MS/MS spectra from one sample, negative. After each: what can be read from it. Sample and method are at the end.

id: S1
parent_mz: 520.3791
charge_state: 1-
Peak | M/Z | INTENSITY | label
1 | 520.379 | 1000 | C27H55NO6P- (precursor)
2 | 196.038 | 166 | C5H11NO5P-
3 | 112.985 | 94 | 
4 | 78.958 | 49 | 
5 | 140.011 | 33 | C2H7NO4P-
6 | 323.332 | 31 | C22H43O-
7 | 248.961 | 30 | 
8 | 180.972 | 28 | 
9 | 316.888 | 18 | 
10 | 459.326 | 16 | C25H48O5P- (C2H7NO lost)
11 | 316.949 | 13 | 
12 | 310.784 | 11 | 
13 | 403.660 | 10 | 
//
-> Tentatively the lipid LPE O-22:1 (C27H56NO6P, [M-H]-). (p = 0.57). RT 6.9 min. CE 25.

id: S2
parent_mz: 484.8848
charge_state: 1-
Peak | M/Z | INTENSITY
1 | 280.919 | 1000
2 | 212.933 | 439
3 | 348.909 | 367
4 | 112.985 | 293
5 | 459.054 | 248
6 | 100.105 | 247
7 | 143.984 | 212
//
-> Likely inorganic or metal-containing ion. (p = 0.80). RT 6.9 min. CE 25.

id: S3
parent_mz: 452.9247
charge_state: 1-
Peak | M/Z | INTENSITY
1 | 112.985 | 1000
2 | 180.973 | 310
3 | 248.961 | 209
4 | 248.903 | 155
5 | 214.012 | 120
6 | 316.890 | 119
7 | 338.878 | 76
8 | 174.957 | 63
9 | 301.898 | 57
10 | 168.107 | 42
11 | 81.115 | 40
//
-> Likely inorganic or metal-containing ion. (p = 0.80). RT 6.9 min. CE 25.

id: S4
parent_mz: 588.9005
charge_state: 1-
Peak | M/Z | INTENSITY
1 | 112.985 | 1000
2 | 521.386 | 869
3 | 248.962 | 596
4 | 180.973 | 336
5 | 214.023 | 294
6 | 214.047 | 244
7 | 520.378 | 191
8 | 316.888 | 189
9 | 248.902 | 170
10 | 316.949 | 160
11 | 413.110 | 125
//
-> Likely inorganic or metal-containing ion. This scan alone may not settle the call. (p = 0.78). RT 6.9 min. CE 25.

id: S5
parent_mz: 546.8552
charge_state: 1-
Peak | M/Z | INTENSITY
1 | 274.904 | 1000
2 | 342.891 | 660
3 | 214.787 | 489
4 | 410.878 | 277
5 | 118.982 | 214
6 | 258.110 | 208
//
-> Likely inorganic or metal-containing ion. (p = 0.80). RT 6.9 min. CE 25.

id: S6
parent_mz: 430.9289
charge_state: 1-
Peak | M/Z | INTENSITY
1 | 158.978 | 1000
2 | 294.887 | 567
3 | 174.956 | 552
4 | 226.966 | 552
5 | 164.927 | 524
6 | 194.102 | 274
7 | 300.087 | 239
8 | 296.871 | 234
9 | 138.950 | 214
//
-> Likely inorganic or metal-containing ion. (p = 0.80). RT 6.9 min. CE 25.

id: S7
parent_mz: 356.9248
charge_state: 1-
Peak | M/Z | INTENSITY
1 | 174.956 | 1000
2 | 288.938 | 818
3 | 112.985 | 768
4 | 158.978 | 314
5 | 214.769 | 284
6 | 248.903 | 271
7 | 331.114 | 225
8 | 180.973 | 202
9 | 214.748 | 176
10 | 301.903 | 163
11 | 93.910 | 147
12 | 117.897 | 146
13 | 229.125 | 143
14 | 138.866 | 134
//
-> Likely inorganic or metal-containing ion. (p = 0.80). RT 6.9 min. CE 25.

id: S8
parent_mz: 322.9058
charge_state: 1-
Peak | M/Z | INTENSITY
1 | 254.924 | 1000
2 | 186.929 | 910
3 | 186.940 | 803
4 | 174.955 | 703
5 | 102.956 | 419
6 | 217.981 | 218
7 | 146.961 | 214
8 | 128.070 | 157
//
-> Likely inorganic or metal-containing ion. (p = 0.80). RT 6.9 min. CE 25.

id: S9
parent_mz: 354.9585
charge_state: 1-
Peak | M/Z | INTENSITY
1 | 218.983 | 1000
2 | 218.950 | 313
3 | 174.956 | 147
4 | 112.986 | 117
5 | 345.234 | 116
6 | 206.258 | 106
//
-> Likely inorganic or metal-containing ion. (p = 0.80). RT 7.0 min. CE 25.

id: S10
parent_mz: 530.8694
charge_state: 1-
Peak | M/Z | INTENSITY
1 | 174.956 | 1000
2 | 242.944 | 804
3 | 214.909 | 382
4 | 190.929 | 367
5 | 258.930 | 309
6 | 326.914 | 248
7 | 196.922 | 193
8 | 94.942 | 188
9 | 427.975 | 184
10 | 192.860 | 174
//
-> Likely inorganic or metal-containing ion. (p = 0.80). RT 7.0 min. CE 25.

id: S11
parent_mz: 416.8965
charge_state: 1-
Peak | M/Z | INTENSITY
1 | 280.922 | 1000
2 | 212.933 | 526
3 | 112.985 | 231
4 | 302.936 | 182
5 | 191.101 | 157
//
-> Likely inorganic or metal-containing ion. (p = 0.80). RT 7.0 min. CE 25.

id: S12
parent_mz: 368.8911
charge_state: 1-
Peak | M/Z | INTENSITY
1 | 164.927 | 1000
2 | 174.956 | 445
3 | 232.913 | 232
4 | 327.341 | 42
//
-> Likely inorganic or metal-containing ion. (p = 0.80). RT 7.0 min. CE 25.

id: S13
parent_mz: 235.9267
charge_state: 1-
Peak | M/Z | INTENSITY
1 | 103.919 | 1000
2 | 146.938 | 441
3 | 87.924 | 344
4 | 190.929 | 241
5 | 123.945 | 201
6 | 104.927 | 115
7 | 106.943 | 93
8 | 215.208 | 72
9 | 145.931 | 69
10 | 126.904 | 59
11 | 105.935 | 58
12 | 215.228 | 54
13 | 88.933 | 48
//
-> Likely inorganic or metal-containing ion. (p = 0.80). RT 7.0 min. CE 25.

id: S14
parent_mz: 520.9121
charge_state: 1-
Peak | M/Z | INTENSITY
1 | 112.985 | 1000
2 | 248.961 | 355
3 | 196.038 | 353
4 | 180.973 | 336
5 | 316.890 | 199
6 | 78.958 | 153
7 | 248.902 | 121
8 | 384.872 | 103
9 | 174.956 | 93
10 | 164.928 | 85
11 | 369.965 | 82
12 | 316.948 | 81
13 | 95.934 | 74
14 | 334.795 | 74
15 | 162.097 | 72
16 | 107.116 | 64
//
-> Likely inorganic or metal-containing ion. (p = 0.80). RT 7.0 min. CE 25.

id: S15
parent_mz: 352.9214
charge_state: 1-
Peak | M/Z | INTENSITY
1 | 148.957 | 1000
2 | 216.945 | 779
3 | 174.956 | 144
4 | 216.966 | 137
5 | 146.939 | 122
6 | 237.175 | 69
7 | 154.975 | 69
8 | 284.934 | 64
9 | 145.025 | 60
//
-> Likely inorganic or metal-containing ion. (p = 0.80). RT 7.0 min. CE 25.

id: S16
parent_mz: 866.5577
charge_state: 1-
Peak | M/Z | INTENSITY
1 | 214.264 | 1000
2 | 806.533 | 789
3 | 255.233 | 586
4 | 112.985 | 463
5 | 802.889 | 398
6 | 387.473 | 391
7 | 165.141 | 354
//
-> Ion formula C47H81NO11P-; adduct and structure open. This scan alone may not settle the call. Much of the strong signal is not assigned to this ion. RT 7.0 min. CE 25.

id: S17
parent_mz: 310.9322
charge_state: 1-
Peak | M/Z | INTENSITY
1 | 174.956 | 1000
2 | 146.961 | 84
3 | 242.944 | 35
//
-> Likely inorganic or metal-containing ion. (p = 0.80). RT 7.0 min. CE 25.

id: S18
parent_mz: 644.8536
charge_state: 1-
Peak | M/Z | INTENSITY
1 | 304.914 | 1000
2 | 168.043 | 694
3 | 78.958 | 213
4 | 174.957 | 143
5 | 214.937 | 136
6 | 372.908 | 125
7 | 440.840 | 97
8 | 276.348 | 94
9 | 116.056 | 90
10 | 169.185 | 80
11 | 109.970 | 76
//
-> Likely inorganic or metal-containing ion. (p = 0.80). RT 7.0 min. CE 25.

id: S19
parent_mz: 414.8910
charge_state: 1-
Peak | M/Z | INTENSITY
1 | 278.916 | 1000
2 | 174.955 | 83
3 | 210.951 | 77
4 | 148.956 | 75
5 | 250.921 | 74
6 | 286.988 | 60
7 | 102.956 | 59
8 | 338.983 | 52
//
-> Likely inorganic or metal-containing ion. (p = 0.80). RT 7.0 min. CE 25.

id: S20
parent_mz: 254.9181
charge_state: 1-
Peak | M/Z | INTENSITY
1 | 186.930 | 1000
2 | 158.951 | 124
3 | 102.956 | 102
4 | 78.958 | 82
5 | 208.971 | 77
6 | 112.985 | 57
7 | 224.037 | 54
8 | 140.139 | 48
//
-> Likely inorganic or metal-containing ion. (p = 0.80) The spectrum may be mixed. RT 7.0 min. CE 25.

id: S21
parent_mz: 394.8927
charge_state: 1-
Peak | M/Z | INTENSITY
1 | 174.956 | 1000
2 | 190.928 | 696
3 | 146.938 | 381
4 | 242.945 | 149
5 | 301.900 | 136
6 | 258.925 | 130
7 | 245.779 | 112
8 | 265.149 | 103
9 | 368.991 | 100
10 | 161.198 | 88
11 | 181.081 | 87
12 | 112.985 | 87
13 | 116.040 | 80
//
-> Likely inorganic or metal-containing ion. (p = 0.80). RT 7.0 min. CE 25.

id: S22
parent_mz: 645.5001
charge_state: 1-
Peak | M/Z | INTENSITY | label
1 | 645.501 | 1000 | C35H70N2O6P- (precursor)
2 | 168.043 | 438 | C4H11NO4P-
3 | 78.958 | 141 | 
4 | 139.918 | 11 | 
//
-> Tentatively the lipid SM 30:1;O2 (C35H71N2O6P, [M-H]-). (p = 0.51). RT 7.0 min. CE 25.

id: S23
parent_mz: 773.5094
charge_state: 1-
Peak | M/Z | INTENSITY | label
1 | 112.985 | 1000 | C2H2NaO4-
2 | 301.947 | 188 | 
3 | 645.497 | 86 | 
4 | 680.369 | 74 | 
5 | 528.206 | 68 | 
6 | 227.151 | 63 | 
7 | 599.596 | 62 | 
//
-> Tentative composition C38H75N2NaO10P-. Another ion of the same compound would help confirm this. (p = 0.72). RT 7.1 min. CE 25.

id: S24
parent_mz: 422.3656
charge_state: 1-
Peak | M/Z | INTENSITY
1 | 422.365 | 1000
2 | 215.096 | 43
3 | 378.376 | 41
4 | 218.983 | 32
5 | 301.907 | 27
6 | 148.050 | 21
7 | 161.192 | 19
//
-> Tentative composition C26H48NO3-. RT 7.1 min. CE 25.

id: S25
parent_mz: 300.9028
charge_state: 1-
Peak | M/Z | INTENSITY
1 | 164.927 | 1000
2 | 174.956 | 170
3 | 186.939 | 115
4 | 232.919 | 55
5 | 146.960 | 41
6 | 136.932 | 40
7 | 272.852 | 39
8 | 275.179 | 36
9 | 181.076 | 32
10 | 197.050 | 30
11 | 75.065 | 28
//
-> Likely inorganic or metal-containing ion. (p = 0.80). RT 7.1 min. CE 25.

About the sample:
Sample origin: Homo sapiens
Acquired on: ABI Sciex 6600 TripleTOF
Study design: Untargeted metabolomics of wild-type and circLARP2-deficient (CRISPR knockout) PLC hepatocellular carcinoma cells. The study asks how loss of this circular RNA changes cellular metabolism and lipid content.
Material: Cultured cells
Genotype: circLARP2 knockout
Strain: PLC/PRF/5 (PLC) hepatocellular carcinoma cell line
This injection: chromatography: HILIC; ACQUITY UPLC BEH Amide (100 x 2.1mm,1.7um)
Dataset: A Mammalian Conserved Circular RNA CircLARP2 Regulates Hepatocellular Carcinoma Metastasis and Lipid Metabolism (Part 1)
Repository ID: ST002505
